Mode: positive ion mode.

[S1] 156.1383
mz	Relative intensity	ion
115.964	1000
156.138	705	C9H18NO+ precursor
139.112	619	C9H15O+ (loss of NH3)
97.102	618	C7H13+ (loss of C2H5NO)
133.975	491
69.071	449	C5H9+ (loss of C4H9NO)
74.938	342
121.101	260	C9H13+ (loss of H2O + NH3)
97.065	223	C6H9O+ (loss of C3H9N)
113.964	216
100.076	211	C5H10NO+ (loss of C4H8)
81.070	209	C6H9+ (loss of C3H9NO)
86.061	209	C4H8NO+ (loss of C5H10)
55.055	200	C4H7+
Composition C9H18NO+; not identified further. Elutes at 7.8 min.

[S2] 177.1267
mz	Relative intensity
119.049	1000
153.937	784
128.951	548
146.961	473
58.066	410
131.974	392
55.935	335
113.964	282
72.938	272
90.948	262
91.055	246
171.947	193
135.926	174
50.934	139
By mass alone: 91.055 C7H7+. Often a marker: 91.055 (benzyl or tropylium); isomers are possible. No confident formula. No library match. Elutes at 7.6 min.

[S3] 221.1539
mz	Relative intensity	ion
221.154	1000	C14H21O2+ precursor
161.133	373	C12H17+ (loss of C2H4O2)
203.143	341	C14H19O+ (loss of H2O)
185.133	197	C14H17+ (loss of 2 H2O)
175.148	155	C13H19+ (loss of CH2O2)
119.086	126	C9H11+
121.101	90	C9H13+
93.071	71	C7H9+
107.086	65	C8H11+
81.071	58	C6H9+
165.055	52
159.117	48	C12H15+ (loss of C2H6O2)
105.070	46	C8H9+
79.055	39	C6H7+
C14H21O2+; most likely C14H20O2 as [M+H]+. No structure assigned. Elutes at 7.8 min.

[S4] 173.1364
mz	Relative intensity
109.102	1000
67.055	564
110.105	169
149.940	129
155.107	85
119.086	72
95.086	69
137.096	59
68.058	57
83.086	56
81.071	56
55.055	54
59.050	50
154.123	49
By mass alone: 83.086 C6H11+. Formula candidates: C10H21S+, score 0.46. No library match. Elutes at 7.1 min.

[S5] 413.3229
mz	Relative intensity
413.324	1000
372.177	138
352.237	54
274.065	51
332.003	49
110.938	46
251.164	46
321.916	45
Best ion formula, uncertain: C22H46NaO5+. Another ion of the same compound would help confirm this. Elutes at 7.8 min.

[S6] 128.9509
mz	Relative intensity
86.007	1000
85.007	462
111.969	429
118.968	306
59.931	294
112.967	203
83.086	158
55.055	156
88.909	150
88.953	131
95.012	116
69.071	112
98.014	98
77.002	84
No confident formula. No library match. Elutes at 7.0 min.

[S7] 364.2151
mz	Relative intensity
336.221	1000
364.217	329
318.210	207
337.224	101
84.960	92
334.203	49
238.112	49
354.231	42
Precursor loses CO to 336.221, CH2O2 to 318.210. Formula candidates: C17H34NO5S+, score 0.64. The first would be C17H33NO5S as [M+H]+. If C17H34NO5S+: main product ions: 336.221 C16H34NO4S+, 318.210 C16H32NO3S+, 238.112 C9H20NO4S+. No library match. Elutes at 7.3 min.

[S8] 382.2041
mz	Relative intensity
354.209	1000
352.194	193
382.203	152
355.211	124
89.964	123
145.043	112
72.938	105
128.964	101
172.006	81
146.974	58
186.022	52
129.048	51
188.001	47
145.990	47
Precursor loses CO to 354.209, CH2O to 352.194. No confident formula. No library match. Elutes at 7.8 min.

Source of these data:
Organism or sample type: Rattus norvegicus
Mass spectrometer: Q Exactive
Study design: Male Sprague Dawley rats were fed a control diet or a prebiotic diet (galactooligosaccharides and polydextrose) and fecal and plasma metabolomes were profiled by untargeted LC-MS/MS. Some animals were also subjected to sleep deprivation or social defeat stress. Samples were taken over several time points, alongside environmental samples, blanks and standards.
Time: time point 4
Material: blood plasma
Treatment: control diet
Strain: Sprague Dawley
Extract: methanol-water methanol-water (4:1)
Sleep: sleep deprivation
Method: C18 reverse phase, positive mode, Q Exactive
Latitude and longitude as deposited: 42.06 N, 87.67 W
Dataset: ONR Primary - Stool and Plasma
Repository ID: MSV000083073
